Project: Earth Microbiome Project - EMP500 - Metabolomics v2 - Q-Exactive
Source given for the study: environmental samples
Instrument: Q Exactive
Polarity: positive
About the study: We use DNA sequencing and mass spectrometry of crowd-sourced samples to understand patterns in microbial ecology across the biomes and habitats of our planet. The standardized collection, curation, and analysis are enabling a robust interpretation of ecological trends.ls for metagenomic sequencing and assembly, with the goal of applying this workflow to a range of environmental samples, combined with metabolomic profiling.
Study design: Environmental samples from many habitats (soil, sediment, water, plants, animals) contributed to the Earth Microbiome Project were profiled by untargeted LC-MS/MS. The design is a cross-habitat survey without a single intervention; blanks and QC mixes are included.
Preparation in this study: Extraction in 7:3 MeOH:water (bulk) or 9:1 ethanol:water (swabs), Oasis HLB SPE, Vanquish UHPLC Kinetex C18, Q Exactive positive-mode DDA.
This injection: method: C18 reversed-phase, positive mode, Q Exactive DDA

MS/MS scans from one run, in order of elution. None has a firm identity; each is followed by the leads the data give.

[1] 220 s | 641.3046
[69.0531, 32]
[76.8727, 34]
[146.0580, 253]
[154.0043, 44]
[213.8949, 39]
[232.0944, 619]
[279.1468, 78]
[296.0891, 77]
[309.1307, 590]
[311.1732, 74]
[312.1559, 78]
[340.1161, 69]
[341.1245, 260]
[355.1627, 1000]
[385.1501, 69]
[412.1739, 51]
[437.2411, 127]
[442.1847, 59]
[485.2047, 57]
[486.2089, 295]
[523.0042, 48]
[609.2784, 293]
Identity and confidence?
Best ion formula, uncertain: C30H51NaO11P+. Another ion of the same compound would help confirm this. (p = 0.63)

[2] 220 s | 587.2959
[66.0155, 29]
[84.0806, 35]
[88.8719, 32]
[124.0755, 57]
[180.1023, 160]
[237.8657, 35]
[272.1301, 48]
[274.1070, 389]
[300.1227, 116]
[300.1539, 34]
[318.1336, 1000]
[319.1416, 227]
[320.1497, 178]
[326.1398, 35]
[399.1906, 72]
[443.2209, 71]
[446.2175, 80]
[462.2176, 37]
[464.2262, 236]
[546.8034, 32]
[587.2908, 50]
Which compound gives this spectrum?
Ranked ion formulas (unconfirmed): C31H43N2O9+ (score 0.28, explains 80%). By mass alone: 124.0755 C7H10NO+.

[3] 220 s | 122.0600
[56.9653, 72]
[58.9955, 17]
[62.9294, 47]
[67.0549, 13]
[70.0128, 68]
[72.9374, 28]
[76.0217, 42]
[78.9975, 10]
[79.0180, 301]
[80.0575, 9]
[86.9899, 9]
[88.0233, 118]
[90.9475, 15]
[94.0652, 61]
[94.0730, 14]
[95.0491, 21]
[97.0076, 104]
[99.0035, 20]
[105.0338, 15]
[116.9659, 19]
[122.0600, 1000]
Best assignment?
Best ion formula, uncertain: C7H8NO+.

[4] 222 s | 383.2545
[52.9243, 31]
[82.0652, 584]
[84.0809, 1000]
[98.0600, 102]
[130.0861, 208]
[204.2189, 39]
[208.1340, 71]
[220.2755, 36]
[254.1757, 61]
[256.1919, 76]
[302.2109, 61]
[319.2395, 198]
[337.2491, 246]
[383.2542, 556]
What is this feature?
Ranked ion formulas (unconfirmed): C20H35N2O5+ (score 0.79, explains 69%). The first would be C20H34N2O5 as [M+H]+. Precursor loses CH2O2 to 337.2491, CH2O2 + H2O to 319.2395. By mass alone: 130.0861 C6H12NO2+, 98.0600 C5H8NO+, 84.0809 C5H10N+, 82.0652 C5H8N+.

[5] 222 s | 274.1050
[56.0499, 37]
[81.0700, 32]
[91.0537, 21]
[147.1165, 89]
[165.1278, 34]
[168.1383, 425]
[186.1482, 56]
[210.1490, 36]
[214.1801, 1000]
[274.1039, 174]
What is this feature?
Composition C13H17NNaO4+; not identified further. Another ion of the same compound would help confirm this. Much of the strong signal is not assigned to this ion.

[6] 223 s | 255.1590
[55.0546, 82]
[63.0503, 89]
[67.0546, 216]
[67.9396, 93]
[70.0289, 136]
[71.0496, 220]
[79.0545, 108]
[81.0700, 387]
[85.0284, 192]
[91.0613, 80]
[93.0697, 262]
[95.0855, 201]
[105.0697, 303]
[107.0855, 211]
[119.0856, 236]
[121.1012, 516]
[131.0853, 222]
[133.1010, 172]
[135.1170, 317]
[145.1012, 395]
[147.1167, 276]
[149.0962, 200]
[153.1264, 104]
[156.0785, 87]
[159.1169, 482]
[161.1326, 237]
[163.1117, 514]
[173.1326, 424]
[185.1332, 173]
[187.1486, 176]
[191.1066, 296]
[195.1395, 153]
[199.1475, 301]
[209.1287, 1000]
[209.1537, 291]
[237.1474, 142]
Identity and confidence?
C14H23O4+; most likely C14H22O4 as [M+H]+. No structure assigned. (p = 0.78)

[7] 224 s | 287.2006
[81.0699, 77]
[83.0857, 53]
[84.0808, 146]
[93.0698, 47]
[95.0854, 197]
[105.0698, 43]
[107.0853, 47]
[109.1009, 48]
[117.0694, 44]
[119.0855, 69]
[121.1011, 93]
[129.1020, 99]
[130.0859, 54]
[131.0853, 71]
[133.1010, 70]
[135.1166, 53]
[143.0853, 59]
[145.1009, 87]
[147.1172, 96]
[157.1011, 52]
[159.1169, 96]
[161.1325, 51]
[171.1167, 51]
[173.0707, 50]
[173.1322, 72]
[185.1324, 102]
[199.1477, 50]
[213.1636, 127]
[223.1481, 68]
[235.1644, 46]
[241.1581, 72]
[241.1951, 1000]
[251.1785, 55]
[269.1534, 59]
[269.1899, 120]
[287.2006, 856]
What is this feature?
Precursor loses H2O to 269.1899, CH2O2 to 241.1951. By mass alone: 159.1169 C12H15+, 147.1172 C11H15+, 121.1011 C9H13+, 95.0854 C7H11+, 84.0808 C5H10N+.

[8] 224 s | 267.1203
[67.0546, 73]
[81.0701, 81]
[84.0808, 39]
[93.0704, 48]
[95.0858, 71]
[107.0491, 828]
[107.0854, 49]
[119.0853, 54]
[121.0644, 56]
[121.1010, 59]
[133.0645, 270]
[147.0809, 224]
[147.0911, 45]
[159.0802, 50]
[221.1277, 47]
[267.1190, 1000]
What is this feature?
Best ion formula, uncertain: C12H20NaO5+. The call may need more than this one scan. (p = 0.60)

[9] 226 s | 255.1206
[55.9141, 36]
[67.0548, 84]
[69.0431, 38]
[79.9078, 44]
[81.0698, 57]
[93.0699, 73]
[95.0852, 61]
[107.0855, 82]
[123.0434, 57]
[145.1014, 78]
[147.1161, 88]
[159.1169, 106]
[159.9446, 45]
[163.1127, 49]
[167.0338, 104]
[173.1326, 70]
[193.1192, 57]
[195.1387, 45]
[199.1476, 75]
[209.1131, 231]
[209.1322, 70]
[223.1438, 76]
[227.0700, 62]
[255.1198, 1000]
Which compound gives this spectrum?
By mass alone: 145.1014 C11H13+, 95.0852 C7H11+, 93.0699 C7H9+, 81.0698 C6H9+, 67.0548 C5H7+.

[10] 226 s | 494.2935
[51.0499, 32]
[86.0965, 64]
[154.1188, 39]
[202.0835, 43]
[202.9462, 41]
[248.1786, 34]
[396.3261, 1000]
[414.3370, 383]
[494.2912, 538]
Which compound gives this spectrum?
Best ion formula, uncertain: C27H44NO5S+. (p = 0.74)

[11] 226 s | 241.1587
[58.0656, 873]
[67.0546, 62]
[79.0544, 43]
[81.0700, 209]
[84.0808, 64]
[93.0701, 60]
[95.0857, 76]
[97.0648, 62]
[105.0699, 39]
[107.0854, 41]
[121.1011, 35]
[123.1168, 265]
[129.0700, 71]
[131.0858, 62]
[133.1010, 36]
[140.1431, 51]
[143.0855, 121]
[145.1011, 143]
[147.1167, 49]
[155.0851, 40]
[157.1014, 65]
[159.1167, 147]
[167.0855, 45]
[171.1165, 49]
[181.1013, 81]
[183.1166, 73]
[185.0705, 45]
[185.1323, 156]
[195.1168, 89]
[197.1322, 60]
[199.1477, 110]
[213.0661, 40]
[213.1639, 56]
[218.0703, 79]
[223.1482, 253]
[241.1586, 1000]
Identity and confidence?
Precursor loses H2O to 223.1482, C2H2O to 199.1477, C2H6O to 195.1168. By mass alone: 159.1167 C12H15+, 145.1011 C11H13+, 143.0855 C11H11+, 123.1168 C9H15+, 81.0700 C6H9+.

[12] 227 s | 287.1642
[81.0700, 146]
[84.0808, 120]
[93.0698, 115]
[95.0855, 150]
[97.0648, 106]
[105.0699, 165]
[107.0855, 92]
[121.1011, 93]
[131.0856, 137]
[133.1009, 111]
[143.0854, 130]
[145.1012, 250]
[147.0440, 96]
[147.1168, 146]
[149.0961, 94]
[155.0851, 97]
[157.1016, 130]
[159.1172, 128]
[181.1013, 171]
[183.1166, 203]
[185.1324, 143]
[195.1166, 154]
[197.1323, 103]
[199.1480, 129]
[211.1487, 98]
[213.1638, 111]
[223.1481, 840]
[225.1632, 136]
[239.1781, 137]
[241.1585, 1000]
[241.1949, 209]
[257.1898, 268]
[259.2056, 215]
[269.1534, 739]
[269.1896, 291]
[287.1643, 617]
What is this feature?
Precursor loses H2O to 269.1534, CH2O2 to 241.1585, CH2O2 + H2O to 223.1481, C2H2O3 to 213.1638. By mass alone: 147.1168 C11H15+, 145.1012 C11H13+, 105.0699 C8H9+, 95.0855 C7H11+, 81.0700 C6H9+.

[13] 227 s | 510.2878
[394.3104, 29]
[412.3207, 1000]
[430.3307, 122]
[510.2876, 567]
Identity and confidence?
Best ion formula, uncertain: C27H44NO6S+. Class: Steroids and steroid derivatives. (p = 0.63)

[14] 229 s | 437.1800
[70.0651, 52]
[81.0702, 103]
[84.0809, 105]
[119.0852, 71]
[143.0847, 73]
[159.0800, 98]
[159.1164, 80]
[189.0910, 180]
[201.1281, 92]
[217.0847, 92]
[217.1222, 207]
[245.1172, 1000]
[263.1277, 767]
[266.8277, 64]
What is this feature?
By mass alone: 159.1164 C12H15+, 119.0852 C9H11+, 84.0809 C5H10N+, 81.0702 C6H9+, 70.0651 C4H8N+.

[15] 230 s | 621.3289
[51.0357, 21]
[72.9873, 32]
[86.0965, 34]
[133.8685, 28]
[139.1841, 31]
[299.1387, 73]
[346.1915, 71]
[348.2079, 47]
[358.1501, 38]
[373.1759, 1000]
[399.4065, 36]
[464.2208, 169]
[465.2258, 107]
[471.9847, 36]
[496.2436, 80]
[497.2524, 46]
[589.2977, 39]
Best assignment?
Best ion formula, uncertain: C34H45N4O7+. A better scan would help confirm this. (p = 0.73)
